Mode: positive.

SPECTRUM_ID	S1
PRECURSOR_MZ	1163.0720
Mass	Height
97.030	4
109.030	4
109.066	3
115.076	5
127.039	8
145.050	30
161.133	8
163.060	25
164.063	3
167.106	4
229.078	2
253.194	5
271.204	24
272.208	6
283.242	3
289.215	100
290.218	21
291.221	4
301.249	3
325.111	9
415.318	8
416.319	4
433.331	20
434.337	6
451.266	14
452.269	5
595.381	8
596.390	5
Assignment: Fragments with one fitting formula: 161.133 C12H17+, 115.076 C6H11O2+. Retention 3.2 min.

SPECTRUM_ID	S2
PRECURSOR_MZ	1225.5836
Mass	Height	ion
97.028	8	C5H5O2+
127.039	14	C6H7O3+
145.050	61	C6H9O4+
145.102	9	C11H13+
146.052	10
161.132	9	C12H17+
163.059	53	C6H11O5+
167.104	7
253.193	10
255.210	56	C19H27+
256.214	10
271.205	7	C19H27O+
273.220	100
274.222	16
285.256	7	C21H33+
289.089	6
325.112	34	C12H21O10+
326.117	6
397.306	6
399.326	12	C27H43O2+
415.322	14	C27H43O3+
417.335	31	C27H45O3+
418.338	11
435.275	33	C25H39O6+
436.275	5
577.368	11
579.390	13
741.428	6	C35H65O16+
Assignment: Ion formula C57H93O28+; adduct and structure open. Class: Steroids and steroid derivatives. Retention 3.4 min.

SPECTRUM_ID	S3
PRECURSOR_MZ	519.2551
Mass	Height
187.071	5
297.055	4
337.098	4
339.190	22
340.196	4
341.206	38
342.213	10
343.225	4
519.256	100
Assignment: Neutral losses: C6H8O6 to 343.225. Candidate ion formulas, none certain: C23H39N2O11+ 0.12. Retention 3.8 min.

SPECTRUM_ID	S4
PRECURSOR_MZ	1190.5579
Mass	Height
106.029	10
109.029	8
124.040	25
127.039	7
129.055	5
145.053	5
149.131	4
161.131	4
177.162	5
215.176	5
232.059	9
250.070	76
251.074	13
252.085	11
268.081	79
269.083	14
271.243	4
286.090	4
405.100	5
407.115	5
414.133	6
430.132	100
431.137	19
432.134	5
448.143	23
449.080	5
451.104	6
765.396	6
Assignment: Fragments with one fitting formula: 129.055 C6H9O3+, 124.040 C6H6NO2+, 109.029 C6H5O2+. Retention 4.0 min.

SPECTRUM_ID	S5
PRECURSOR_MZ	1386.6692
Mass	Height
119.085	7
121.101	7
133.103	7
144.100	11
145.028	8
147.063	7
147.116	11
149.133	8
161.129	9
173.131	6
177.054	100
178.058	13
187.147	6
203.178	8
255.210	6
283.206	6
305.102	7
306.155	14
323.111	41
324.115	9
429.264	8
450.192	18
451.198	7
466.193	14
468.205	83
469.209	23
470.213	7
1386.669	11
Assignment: Fragments with one fitting formula: 149.133 C11H17+, 147.116 C11H15+, 121.101 C9H13+, 119.085 C9H11+. Retention 4.1 min.

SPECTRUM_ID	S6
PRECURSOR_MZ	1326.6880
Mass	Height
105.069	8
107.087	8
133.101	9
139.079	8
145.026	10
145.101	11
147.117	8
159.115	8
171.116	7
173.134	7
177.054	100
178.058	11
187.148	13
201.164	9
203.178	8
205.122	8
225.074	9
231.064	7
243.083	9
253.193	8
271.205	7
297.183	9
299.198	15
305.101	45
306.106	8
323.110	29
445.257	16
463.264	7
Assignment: Fragments with one fitting formula: 147.117 C11H15+, 145.101 C11H13+, 133.101 C10H13+, 105.069 C8H9+. Retention 4.2 min.

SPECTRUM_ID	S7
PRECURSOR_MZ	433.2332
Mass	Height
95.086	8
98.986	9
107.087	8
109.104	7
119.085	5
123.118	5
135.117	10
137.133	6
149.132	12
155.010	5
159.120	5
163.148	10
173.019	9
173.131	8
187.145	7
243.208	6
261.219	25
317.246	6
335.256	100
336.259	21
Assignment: Neutral losses: H3PO4 to 335.256. Fragments with one fitting formula: 163.148 C12H19+, 149.132 C11H17+, 137.133 C10H17+, 135.117 C10H15+, 95.086 C7H11+. Retention 5.6 min.

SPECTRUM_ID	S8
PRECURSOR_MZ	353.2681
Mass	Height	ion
93.071	12
95.088	18
105.072	11
107.087	24
109.103	24
117.070	9	C9H9+
119.087	7
121.102	43	C9H13+
123.118	18	C9H15+
131.086	15	C10H11+
133.101	25	C10H13+
135.117	34	C10H15+
145.102	28
147.118	11
149.132	32	C11H17+
159.117	23	C12H15+ (C9H22O4 lost)
161.133	21	C12H17+ (C9H20O4 lost)
163.149	22	C12H19+ (C9H18O4 lost)
173.131	20
175.149	8	C13H19+ (C8H18O4 lost)
177.165	7	C13H21+ (C8H16O4 lost)
187.149	18	C14H19+ (C7H18O4 lost)
201.164	13
243.211	27	C18H27+ (C3H10O4 lost)
261.220	100	C18H29O+ (C3H8O3 lost)
262.223	18
279.227	8
353.266	9	C21H37O4+ precursor
Assignment: Likely the lipid MG 18:3 (C21H36O4, [M+H]+). Retention 5.6 min.

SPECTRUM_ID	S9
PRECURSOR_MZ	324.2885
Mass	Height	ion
105.072	35
107.085	37	C8H11+
133.101	35	C10H13+ (C10H25NO2 lost)
179.104	42
186.221	100	C12H28N+ (C8H10O2 lost)
306.280	63	C20H36NO+ (H2O lost)
307.260	52
Assignment: Ion formula C20H38NO2+; adduct and structure open. Retention 6.5 min.

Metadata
Organism: Capsicum annuum
Acquired on: maXis
Material: fruit
Method: maXis QTOF, C18, positive mode
Dataset: 3D Nightshade MaXis
Accession: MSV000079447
